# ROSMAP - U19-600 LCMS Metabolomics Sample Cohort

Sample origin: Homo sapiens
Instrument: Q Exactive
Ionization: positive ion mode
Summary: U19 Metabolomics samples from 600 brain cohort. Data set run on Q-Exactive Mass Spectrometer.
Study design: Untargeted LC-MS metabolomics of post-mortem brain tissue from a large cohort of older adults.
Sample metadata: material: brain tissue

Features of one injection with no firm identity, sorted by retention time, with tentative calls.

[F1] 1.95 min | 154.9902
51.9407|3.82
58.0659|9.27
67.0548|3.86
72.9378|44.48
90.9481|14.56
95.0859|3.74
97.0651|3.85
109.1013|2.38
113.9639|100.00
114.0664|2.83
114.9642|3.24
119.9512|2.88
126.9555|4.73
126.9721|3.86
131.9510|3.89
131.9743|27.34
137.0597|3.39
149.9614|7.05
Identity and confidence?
Likely inorganic or metal-containing ion. Confidence 0.80.

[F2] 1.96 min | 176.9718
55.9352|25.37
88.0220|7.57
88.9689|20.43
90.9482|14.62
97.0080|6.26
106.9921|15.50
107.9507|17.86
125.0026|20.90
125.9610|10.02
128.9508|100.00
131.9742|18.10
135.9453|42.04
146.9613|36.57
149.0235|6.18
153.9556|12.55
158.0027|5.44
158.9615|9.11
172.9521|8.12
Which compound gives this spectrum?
Likely inorganic or metal-containing ion. Confidence 0.80.

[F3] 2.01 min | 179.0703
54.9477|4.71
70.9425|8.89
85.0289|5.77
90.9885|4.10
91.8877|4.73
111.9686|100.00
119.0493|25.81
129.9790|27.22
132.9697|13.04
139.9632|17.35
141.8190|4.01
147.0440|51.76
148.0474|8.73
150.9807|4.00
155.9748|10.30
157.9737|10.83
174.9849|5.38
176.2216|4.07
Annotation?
Best ion formula, uncertain: C10H11O3+. Some main peaks are unassigned, so the spectrum may be mixed.

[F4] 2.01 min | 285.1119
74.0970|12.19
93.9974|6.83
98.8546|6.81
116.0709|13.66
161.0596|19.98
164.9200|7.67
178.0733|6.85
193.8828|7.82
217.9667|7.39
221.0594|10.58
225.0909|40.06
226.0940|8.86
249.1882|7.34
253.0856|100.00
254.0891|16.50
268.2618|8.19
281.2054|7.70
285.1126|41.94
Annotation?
Best ion formula, uncertain: C17H17O4+. This scan alone may not settle the call. Confidence 0.88.
Assigned peaks: 161.0596 = C10H9O2+ | 221.0594 = C15H9O2+ (loss of C2H8O2) | 225.0909 = C15H13O2+ (loss of C2H4O2) | 253.0856 = C16H13O3+ (loss of CH4O) | 285.1126 = precursor

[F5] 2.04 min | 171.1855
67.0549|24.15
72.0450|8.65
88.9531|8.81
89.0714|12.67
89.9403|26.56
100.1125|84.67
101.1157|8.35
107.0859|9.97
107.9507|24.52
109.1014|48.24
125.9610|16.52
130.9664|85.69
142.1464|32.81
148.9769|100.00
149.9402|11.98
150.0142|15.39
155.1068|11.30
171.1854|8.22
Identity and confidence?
Ion formula C10H23N2+; adduct and structure open. This scan alone may not settle the call. Some main peaks are unassigned, so the spectrum may be mixed.

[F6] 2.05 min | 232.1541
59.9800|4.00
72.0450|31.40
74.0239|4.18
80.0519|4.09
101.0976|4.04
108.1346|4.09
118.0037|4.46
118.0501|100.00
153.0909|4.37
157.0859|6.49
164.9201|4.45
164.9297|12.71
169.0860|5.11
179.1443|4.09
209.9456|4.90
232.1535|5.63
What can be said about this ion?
Best ion formula, uncertain: C11H22NO4+. Confidence 0.73.
Assigned peaks: 72.0450 = C3H6NO+ | 74.0239 = C2H4NO2+ | 118.0501 = C4H8NO3+ | 153.0909 = C9H13O2+ (loss of C2H9NO2) | 157.0859 = C8H13O3+ (loss of C3H9NO) | 169.0860 = C9H13O3+ (loss of C2H9NO) | 232.1535 = precursor

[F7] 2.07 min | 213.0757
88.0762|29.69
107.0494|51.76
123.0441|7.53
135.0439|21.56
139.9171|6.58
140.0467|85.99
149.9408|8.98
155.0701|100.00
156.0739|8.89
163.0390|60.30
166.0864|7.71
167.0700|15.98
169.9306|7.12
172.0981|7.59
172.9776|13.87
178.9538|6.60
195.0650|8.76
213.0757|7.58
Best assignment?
Likely Danielone, COc1cc(C(=O)CO)cc(OC)c1O (C10H12O5, [M+H]+). Likely class: Organooxygen compounds. Confidence 0.73.
Assigned peaks: 107.0494 = C7H7O+ | 123.0441 = C7H7O2+ (loss of C3H6O3) | 135.0439 = C8H7O2+ methylenedioxybenzyl or methoxybenzoyl | 140.0467 = C7H8O3+• | 155.0701 = C8H11O3+ (piece *c1cc(OC)c(O)c(OC)c1) | 163.0390 = C9H7O3+ (loss of CH6O2) | 167.0700 = C9H11O3+ (loss of CH2O2) | 195.0650 = C10H11O4+ (loss of H2O) | 213.0757 = precursor
Structure candidates for C10H12O5 [M+H]+, most likely first: Danielone, COc1cc(C(=O)CO)cc(OC)c1O: 73% | other: 27%

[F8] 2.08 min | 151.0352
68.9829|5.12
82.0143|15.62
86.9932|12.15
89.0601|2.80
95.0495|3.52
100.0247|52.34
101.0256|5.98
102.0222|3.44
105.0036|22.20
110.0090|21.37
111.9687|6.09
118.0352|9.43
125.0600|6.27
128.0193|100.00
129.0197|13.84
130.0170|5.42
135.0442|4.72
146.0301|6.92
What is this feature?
Reads as magnesium adduct ion (MgC5H7N2O2+). Confidence 0.79.

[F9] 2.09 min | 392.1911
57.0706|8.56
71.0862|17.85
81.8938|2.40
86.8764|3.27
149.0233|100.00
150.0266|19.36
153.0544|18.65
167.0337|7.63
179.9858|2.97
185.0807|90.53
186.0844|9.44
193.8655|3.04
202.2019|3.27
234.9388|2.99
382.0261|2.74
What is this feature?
Best ion formula, uncertain: C17H30NO9+. Confidence 0.60.
Assigned peaks: 57.0706 = C4H9+ | 71.0862 = C5H11+ | 149.0233 = C8H5O3+ | 153.0544 = C8H9O3+ | 167.0337 = C8H7O4+ | 185.0807 = C9H13O4+

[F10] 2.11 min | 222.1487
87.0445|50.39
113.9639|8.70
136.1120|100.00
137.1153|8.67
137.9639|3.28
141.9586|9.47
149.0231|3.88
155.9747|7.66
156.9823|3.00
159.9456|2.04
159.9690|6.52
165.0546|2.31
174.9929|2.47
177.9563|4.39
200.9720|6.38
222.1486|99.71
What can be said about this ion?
Best ion formula, uncertain: C13H20NO2+. Confidence 0.72.
Assigned peaks: 87.0445 = C4H7O2+ | 136.1120 = C9H14N+ (loss of C4H6O2) | 222.1486 = precursor

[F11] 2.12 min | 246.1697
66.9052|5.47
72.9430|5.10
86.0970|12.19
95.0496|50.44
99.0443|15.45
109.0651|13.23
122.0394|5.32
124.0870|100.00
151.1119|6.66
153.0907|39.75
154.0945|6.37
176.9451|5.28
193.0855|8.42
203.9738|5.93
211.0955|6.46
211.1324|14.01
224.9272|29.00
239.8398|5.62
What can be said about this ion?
Likely formula C12H20O4 ([M+NH4]+, ion C12H24NO4+). Confidence 0.74.
Assigned peaks: 95.0496 = C6H7O+ | 99.0443 = C5H7O2+ | 109.0651 = C7H9O+ | 151.1119 = C10H15O+ (loss of C2H9NO3) | 153.0907 = C9H13O2+ (loss of C3H11NO2) | 211.1324 = C12H19O3+ (loss of H2O + NH3)

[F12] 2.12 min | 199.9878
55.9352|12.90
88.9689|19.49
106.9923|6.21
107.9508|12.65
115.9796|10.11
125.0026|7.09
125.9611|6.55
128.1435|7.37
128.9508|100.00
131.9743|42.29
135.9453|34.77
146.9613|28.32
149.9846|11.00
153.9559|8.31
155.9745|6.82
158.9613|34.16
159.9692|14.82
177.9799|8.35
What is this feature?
Likely inorganic or metal-containing ion. Confidence 0.80.

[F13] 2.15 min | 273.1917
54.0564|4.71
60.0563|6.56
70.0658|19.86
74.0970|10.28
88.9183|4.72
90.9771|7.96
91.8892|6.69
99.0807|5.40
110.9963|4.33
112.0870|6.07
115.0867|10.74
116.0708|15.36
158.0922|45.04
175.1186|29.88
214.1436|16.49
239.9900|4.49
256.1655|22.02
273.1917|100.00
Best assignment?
[M+H]+ of C12H24N4O3; a weak lead is Arg-C6:0, CCCCCC(=O)NC(CCCNC(=N)N)C(=O)O or something close to it. This structure is predicted, not taken from a compound database. Likely class: Carboxylic acids and derivatives. Confidence 0.63.
Assigned peaks: 70.0658 = C4H8N+ | 74.0970 = C4H12N+ | 99.0807 = C6H11O+ | 112.0870 = C5H10N3+ | 115.0867 = C5H11N2O+ | 116.0708 = C5H10NO2+ | 158.0922 = C6H12N3O2+ | 175.1186 = C6H15N4O2+ (loss of C6H10O) | 214.1436 = C11H20NO3+ (loss of CH5N3) | 256.1655 = C12H22N3O3+ (loss of NH3) | 273.1917 = precursor
Structure candidates for C12H24N4O3 [M+H]+, most likely first: Arg-C6:0, CCCCCC(=O)NC(CCCNC(=N)N)C(=O)O (in silico): 63% | other: 37%

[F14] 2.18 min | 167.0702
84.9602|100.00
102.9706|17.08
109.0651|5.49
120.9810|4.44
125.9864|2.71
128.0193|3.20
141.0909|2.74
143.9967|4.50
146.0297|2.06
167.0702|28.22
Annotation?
Ion formula C9H11O3+; adduct and structure open. May be an in-source fragment. Some main peaks are unassigned, so the spectrum may be mixed.

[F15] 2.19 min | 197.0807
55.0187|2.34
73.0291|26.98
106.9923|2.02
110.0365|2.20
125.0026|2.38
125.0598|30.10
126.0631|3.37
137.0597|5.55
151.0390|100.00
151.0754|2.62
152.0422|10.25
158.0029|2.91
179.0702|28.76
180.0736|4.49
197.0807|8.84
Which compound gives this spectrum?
[M+H]+ of C10H12O4; best candidate, uncertain: beta-Hydroxypropiovanillone, COc1cc(C(=O)CCO)ccc1O. Likely class: Organooxygen compounds. Confidence 0.57.
Assigned peaks: 73.0291 = C3H5O2+ | 125.0598 = C7H9O2+ (loss of C3H4O2) | 137.0597 = C8H9O2+ (loss of C2H4O2) | 151.0390 = C8H7O3+ (loss of C2H6O) | 179.0702 = C10H11O3+ (loss of H2O) | 197.0807 = precursor
Structure candidates for C10H12O4 [M+H]+, most likely first: beta-Hydroxypropiovanillone, COc1cc(C(=O)CCO)ccc1O: 57% | 3-hydroxy-1-(3-hydroxy-4-methoxyphenyl)propan-1-one, COc1ccc(C(=O)CCO)cc1O: 3% | other: 40%

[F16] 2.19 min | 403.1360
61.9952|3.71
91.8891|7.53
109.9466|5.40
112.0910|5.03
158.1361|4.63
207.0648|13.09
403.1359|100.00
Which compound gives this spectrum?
Best ion formula, uncertain: C16H28KO9+. Another ion of the same compound would help confirm this.

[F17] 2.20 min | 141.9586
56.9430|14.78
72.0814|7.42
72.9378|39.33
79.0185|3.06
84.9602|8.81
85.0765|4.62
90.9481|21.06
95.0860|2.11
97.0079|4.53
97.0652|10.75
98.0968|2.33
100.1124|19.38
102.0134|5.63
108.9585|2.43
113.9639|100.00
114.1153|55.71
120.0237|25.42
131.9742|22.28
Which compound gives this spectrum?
Likely inorganic or metal-containing ion. Confidence 0.80.

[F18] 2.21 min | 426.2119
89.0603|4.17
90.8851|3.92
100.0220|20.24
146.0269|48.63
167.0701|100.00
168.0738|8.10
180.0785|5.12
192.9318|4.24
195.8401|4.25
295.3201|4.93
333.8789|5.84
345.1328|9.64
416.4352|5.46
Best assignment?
Best ion formula, uncertain: C21H32NO8+. This scan alone may not settle the call. Confidence 0.80.
Assigned peaks: 89.0603 = C4H9O2+ | 167.0701 = C9H11O3+

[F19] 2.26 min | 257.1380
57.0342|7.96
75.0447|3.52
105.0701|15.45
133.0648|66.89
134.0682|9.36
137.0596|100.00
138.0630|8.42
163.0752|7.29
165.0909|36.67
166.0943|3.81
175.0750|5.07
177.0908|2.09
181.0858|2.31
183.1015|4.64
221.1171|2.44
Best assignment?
[M+H]+ of C13H20O5; best candidate, uncertain: 2-[4-(3-Hydroxypropyl)-2-methoxyphenoxy]-1,3-propanediol, COc1cc(CCCO)ccc1OC(CO)CO. Likely class: Phenol ethers. Confidence 0.64.
Assigned peaks: 57.0342 = C3H5O+ | 105.0701 = C8H9+ | 133.0648 = C9H9O+ | 137.0596 = C8H9O2+ | 163.0752 = C10H11O2+ (loss of C3H10O3) | 165.0909 = C10H13O2+ (loss of C3H8O3) | 175.0750 = C11H11O2+ (loss of C2H10O3) | 183.1015 = C10H15O3+ (loss of C3H6O2)
Structure candidates for C13H20O5 [M+H]+, most likely first: 2-[4-(3-Hydroxypropyl)-2-methoxyphenoxy]-1,3-propanediol, COc1cc(CCCO)ccc1OC(CO)CO: 64% | other: 36%

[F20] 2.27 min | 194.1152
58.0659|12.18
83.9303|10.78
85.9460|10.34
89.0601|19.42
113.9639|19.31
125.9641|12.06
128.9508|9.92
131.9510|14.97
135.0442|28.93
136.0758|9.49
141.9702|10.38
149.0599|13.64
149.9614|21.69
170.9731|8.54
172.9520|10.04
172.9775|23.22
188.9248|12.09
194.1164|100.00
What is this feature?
Likely inorganic or metal-containing ion. This scan alone may not settle the call. Confidence 0.78.

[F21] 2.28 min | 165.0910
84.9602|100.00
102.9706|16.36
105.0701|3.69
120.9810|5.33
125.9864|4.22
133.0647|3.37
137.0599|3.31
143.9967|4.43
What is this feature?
Ion formula C10H13O2+; adduct and structure open. This scan alone may not settle the call. Some main peaks are unassigned, so the spectrum may be mixed.

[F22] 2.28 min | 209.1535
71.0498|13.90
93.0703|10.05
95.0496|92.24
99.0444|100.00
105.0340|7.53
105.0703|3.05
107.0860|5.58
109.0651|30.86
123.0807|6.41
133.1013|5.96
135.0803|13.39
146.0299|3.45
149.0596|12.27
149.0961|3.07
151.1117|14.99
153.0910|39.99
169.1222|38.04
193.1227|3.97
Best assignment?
Likely formula C13H20O2 ([M+H]+, ion C13H21O2+). Confidence 0.79.
Assigned peaks: 71.0498 = C4H7O+ | 93.0703 = C7H9+ | 95.0496 = C6H7O+ | 99.0444 = C5H7O2+ | 105.0340 = C7H5O+ | 107.0860 = C8H11+ | 109.0651 = C7H9O+ | 123.0807 = C8H11O+ (loss of C5H10O) | 133.1013 = C10H13+ (loss of C3H8O2) | 135.0803 = C9H11O+ (loss of C4H10O) | 151.1117 = C10H15O+ (loss of C3H6O) | 153.0910 = C9H13O2+ (loss of C4H8) | 169.1222 = C10H17O2+ (loss of C3H4)

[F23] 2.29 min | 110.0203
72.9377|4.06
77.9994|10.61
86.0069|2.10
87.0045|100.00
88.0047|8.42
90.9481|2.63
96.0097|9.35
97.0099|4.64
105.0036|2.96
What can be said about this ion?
Reads as magnesium adduct ion (MgC2H4N3O+). This scan alone may not settle the call. Confidence 0.89.

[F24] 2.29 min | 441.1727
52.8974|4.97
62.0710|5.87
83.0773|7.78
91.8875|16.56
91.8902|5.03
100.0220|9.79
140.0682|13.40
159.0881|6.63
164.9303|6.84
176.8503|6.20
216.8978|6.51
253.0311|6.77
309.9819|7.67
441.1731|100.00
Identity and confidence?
Ion formula C19H30NaO10+; adduct and structure open. This scan alone may not settle the call.

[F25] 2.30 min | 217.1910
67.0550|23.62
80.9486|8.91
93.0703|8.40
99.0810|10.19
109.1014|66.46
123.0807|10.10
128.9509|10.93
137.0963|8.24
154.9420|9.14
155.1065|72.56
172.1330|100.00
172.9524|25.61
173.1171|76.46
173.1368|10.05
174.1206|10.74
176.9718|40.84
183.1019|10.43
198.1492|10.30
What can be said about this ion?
Best ion formula, uncertain: C11H25N2O2+. Another ion of the same compound would help confirm this. Some main peaks are unassigned, so the spectrum may be mixed.
